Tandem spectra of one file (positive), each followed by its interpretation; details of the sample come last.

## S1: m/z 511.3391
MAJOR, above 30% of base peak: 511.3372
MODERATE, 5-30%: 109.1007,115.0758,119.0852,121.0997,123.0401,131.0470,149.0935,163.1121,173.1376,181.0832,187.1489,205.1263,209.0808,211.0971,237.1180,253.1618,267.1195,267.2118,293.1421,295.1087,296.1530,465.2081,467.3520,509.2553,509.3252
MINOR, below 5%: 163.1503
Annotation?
Best ion formula, uncertain: C30H48NaO5+. It comes off at 5.6 min.
Fragment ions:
- 511.3372 precursor
- 467.3520 C29H48NaO3+ loss of CO2
- 267.2118 C20H27+
- 267.1195 C12H20NaO5+
- 211.0971 C11H15O4+
- 209.0808 C11H13O4+
- 187.1489 C14H19+
- 181.0832 C8H14NaO3+
- 163.1121 C11H15O+
- 149.0935 C8H14NaO+
- 131.0470 C7H8NaO+
- 119.0852 C9H11+
- 115.0758 C6H11O2+
- 109.1007 C8H13+

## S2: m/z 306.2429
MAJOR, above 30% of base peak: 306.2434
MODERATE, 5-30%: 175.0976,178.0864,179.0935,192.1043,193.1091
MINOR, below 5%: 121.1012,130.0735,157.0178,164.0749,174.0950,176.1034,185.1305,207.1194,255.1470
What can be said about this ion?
Tentative formulas, best first: C19H32NO2+ (45% of fragment height). Top candidate: [M+H]+ of C19H31NO2. If C19H32NO2+: peaks explained: 178.0864 C10H12NO2+, 121.1012 C9H13+. It comes off at 5.7 min.

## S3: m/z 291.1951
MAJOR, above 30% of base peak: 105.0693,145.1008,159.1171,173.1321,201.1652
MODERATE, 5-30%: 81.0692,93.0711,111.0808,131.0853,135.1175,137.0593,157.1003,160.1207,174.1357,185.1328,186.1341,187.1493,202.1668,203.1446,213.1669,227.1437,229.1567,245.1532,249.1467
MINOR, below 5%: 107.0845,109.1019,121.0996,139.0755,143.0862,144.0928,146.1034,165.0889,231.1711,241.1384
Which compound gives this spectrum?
Best ion formula, uncertain: C18H27O3+. It comes off at 6.0 min.
Fragment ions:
- 245.1532 C16H21O2+ loss of C2H6O
- 227.1437 C16H19O+ loss of C2H8O2
- 185.1328 C14H17+
- 173.1321 C13H17+
- 159.1171 C12H15+
- 157.1003 C12H13+
- 145.1008 C11H13+
- 143.0862 C11H11+
- 139.0755 C8H11O2+
- 137.0593 C8H9O2+
- 135.1175 C10H15+
- 131.0853 C10H11+
- 111.0808 C7H11O+
- 109.1019 C8H13+
- 105.0693 C8H9+
- 81.0692 C6H9+

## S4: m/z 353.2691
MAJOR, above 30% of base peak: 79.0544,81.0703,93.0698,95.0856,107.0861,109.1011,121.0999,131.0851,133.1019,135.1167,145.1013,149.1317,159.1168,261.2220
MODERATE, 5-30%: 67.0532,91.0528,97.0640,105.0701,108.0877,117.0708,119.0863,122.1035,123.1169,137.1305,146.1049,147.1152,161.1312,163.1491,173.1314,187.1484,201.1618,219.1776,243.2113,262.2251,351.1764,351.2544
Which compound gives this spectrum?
A weak lead: MG 18:3, C21H36O4, [M+H]+. It comes off at 6.3 min.
Fragment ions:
- 261.2220 C18H29O+ loss of C3H8O3
- 243.2113 C18H27+
- 187.1484 C14H19+
- 163.1491 C12H19+
- 159.1168 C12H15+
- 149.1317 C11H17+
- 145.1013 C11H13+
- 135.1167 C10H15+
- 133.1019 C10H13+
- 131.0851 C10H11+
- 123.1169 C9H15+
- 119.0863 C9H11+
- 117.0708 C9H9+
- 109.1011 C8H13+
- 107.0861 C8H11+
- 105.0701 C8H9+
- 97.0640 C6H9O+
- 95.0856 C7H11+
- 93.0698 C7H9+
- 81.0703 C6H9+
- 79.0544 C6H7+

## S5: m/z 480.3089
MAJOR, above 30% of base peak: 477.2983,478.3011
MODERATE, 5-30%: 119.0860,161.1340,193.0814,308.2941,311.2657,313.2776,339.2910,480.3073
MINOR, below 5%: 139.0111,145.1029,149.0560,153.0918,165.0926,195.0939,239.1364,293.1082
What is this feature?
Ion formula C23H47NO7P+; adduct and structure open. A better scan would help confirm this. Some main peaks are unassigned, so the spectrum may be mixed. It comes off at 6.6 min.

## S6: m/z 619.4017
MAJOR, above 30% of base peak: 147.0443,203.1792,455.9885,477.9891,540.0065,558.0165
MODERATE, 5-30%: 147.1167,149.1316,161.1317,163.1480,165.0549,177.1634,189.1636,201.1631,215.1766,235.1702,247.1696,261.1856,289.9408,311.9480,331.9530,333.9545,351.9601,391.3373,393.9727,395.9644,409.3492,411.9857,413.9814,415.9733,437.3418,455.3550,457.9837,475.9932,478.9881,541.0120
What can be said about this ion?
Small ions: 163.1480 C12H19+, 161.1317 C12H17+, 147.1167 C11H15+. It comes off at 7.4 min.

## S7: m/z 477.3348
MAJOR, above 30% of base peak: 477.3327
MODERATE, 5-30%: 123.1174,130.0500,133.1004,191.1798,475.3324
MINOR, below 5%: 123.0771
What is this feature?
Best ion formula, uncertain: C30H46NaO3+. Another ion of the same compound would help confirm this. It comes off at 7.5 min.
Fragment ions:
- 477.3327 precursor
- 191.1798 C14H23+
- 133.1004 C10H13+
- 123.1174 C9H15+
- 123.0771 C6H12NaO+

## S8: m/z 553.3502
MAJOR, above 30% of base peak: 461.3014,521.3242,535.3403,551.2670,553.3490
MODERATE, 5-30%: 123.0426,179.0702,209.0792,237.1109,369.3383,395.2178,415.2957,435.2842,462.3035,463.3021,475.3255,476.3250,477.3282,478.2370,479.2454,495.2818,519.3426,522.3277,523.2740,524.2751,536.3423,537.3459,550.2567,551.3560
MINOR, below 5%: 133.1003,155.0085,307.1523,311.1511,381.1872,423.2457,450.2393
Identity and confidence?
Best ion formula, uncertain: C32H50NaO6+. It comes off at 7.8 min.

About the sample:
Sample origin: Ceratotherium simum simum
Acquired on: maXis
Study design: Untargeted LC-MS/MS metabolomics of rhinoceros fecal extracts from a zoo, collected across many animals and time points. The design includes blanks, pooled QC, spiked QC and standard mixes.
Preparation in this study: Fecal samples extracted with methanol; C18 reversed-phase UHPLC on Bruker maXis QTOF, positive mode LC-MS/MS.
Extract: methanol
Material: feces
Method: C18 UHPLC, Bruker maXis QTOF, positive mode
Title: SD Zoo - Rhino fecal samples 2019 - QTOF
